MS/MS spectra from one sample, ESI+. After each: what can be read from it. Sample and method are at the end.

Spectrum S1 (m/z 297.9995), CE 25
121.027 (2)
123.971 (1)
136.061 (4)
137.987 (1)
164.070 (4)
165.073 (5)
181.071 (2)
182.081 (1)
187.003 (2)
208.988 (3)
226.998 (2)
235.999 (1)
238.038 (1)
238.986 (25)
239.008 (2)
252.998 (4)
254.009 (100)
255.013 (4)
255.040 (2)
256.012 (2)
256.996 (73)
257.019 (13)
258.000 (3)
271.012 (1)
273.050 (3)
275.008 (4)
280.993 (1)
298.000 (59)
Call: Precursor loses CO2 to 254.009. Tentative formulas, best first: C6H10N3O7P2+ (score 0.11, explains 59%). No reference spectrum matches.

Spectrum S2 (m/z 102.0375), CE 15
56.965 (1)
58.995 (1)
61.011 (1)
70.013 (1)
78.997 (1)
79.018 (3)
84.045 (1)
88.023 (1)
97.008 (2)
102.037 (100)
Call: No formula scored well. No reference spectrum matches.

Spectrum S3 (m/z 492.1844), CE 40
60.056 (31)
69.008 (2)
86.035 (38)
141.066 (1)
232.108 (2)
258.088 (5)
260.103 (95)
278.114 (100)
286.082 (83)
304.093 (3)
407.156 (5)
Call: No formula scored well. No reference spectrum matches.

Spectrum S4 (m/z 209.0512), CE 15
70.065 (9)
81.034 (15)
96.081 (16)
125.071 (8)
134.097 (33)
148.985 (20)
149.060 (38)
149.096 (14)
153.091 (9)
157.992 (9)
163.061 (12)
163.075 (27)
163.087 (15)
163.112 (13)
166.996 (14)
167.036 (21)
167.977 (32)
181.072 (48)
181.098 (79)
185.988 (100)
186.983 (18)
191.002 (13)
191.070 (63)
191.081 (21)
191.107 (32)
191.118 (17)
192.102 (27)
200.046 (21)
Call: No formula scored well. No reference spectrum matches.

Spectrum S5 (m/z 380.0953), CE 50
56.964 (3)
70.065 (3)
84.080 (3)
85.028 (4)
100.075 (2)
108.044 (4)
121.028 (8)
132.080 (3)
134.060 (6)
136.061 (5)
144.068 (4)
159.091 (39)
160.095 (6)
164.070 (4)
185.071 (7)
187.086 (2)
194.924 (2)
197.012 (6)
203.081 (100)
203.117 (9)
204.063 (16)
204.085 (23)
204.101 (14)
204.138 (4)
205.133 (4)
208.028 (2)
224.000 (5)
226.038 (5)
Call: Precursor loses C6H8O6 to 204.063. Fragments with one fitting formula: 121.028 C7H5O2+. No formula scored well. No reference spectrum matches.

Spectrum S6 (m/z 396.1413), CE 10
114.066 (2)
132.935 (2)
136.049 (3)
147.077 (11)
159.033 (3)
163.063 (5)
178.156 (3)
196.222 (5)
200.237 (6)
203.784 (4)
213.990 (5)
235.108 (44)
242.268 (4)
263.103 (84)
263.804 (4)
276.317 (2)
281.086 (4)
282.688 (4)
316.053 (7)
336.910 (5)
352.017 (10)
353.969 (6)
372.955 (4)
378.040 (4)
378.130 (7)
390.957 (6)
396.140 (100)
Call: Fragments with one fitting formula: 147.077 C5H11N2O3+. Tentative formulas, best first: C17H22N3O8+ (score 0.19, explains 49%). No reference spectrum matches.

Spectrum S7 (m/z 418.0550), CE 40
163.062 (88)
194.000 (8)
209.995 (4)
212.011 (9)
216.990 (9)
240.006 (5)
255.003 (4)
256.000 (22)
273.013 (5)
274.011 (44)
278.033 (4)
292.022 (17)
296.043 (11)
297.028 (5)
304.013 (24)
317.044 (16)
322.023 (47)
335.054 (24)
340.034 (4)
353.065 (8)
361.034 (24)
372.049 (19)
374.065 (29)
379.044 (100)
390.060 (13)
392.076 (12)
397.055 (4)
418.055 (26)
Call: Precursor loses CO to 390.060, CO2 to 374.065, CH2O2 to 372.049. No formula scored well. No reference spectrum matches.

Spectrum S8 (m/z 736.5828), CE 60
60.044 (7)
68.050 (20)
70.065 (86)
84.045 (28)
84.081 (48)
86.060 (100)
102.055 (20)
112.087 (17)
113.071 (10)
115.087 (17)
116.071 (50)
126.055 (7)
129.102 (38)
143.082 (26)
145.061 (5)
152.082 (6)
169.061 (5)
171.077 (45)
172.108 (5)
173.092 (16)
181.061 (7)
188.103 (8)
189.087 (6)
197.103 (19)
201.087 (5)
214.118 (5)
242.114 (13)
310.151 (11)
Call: Fragments with one fitting formula: 116.071 C5H10NO2+, 86.060 C4H8NO+, 70.065 C4H8N+. No formula scored well. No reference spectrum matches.

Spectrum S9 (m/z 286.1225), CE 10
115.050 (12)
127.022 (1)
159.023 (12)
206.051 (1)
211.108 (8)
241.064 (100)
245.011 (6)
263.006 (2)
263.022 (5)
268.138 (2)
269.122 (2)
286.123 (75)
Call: Precursor loses C2H7N to 241.064. Fragments with one fitting formula: 115.050 C4H7N2O2+. Tentative formulas, best first: C12H20N3O3S+ (score 0.82, explains 72%); C20H16NO+ (score 0.18, explains 33%). Top candidate: [M+H]+ of C12H19N3O3S. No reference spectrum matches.

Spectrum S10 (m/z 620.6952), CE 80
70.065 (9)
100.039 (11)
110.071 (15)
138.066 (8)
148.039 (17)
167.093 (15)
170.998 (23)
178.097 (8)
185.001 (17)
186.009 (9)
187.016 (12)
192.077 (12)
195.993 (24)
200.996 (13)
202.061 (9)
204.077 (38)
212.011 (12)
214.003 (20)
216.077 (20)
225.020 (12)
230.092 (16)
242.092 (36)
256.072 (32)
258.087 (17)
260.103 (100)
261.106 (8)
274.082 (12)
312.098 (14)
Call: Fragments with one fitting formula: 167.093 C7H11N4O+, 110.071 C5H8N3+, 100.039 C4H6NO2+. No formula scored well. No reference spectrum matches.

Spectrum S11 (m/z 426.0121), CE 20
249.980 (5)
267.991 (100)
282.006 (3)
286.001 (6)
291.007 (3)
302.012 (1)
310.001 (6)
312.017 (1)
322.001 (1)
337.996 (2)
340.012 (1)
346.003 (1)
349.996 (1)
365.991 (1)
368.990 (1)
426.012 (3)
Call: Likely inorganic or metal-containing ion. This scan alone may not settle the call.

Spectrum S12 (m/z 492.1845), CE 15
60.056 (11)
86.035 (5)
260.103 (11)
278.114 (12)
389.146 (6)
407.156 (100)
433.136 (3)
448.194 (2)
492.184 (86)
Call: No formula scored well. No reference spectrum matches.

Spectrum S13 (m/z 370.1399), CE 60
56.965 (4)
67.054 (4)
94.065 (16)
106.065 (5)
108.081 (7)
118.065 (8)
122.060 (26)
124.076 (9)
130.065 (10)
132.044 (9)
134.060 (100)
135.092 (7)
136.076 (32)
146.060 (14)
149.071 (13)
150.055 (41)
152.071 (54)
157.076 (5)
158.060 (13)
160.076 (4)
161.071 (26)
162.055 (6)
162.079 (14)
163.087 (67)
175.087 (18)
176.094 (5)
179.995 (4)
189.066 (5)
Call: Peaks explained: 163.087 C9H11N2O+, 161.071 C9H9N2O+, 152.071 C8H10NO2+, 150.055 C8H8NO2+, 136.076 C8H10NO+, 134.060 C8H8NO+. Best ion formula, uncertain: C19H20N3O5+.

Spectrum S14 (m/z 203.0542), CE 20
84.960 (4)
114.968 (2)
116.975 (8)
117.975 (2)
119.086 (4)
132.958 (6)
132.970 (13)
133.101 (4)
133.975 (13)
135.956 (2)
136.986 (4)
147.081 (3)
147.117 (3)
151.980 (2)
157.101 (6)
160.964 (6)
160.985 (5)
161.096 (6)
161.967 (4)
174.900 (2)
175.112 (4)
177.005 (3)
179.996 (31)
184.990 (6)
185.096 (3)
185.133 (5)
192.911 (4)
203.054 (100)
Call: No formula scored well. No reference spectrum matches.

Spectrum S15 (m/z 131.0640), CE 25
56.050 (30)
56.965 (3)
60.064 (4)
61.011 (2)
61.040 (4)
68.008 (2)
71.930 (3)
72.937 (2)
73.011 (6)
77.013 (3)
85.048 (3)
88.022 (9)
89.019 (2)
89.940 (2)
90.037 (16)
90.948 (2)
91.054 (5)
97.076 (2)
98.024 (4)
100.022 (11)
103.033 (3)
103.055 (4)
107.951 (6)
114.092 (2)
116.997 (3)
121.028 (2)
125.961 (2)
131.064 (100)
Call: Precursor loses C2H4 to 103.033, CH5N to 100.022. Best ion formula, uncertain: C5H11N2S+.

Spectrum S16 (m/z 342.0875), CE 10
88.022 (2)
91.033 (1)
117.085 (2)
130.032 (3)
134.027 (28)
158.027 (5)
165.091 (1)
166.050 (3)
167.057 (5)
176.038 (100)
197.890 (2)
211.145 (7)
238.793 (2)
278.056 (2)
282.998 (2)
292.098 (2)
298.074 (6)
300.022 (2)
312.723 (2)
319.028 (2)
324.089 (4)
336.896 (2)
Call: No formula scored well. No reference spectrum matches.

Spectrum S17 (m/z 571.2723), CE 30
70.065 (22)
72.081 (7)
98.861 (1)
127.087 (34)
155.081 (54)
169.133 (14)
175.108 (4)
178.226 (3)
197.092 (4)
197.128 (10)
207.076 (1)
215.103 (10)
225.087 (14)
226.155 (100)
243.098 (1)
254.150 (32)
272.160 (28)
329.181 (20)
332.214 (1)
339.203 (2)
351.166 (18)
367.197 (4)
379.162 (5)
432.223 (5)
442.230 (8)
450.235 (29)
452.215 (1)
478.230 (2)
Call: Fragments with one fitting formula: 155.081 C7H11N2O2+, 127.087 C6H11N2O+, 70.065 C4H8N+. No formula scored well. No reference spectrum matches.

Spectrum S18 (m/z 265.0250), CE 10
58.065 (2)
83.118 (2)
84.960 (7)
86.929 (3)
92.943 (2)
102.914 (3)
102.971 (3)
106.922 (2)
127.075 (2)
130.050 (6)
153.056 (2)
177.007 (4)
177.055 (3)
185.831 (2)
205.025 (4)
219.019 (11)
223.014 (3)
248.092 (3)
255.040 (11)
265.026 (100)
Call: Precursor loses C2H2O to 223.014, CH2O2 to 219.019. Fragments with one fitting formula: 130.050 C5H8NO3+, 58.065 C3H8N+. No formula scored well. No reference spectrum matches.

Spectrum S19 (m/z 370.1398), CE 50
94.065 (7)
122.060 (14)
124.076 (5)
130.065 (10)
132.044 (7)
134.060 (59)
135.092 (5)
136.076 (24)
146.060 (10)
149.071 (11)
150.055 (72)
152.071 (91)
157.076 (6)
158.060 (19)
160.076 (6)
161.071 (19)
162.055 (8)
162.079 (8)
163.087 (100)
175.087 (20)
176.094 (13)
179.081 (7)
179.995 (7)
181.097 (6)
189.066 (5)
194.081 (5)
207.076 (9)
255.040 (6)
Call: Fragment formulas: 163.087 C9H11N2O+, 152.071 C8H10NO2+. Best ion formula, uncertain: C19H20N3O5+.

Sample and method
Species named by the depositors: Homo sapiens
Project: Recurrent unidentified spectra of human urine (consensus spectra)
